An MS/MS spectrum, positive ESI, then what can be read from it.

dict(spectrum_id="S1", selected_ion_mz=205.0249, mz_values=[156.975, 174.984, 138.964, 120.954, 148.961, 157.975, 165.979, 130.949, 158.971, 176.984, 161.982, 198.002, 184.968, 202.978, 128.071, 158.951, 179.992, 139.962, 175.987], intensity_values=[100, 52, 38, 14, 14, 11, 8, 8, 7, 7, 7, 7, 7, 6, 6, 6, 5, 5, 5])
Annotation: Reads as inorganic or metal-containing ion. (p = 0.65). Eluted at 0.2 min.

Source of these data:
Species: Homo sapiens
Acquired on: maXis
Study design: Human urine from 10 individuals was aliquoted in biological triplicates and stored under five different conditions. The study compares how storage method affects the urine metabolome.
Sample metadata: treatment: flash freeze; material: urine
Project: Urine Storage Study 5.16.22
Repository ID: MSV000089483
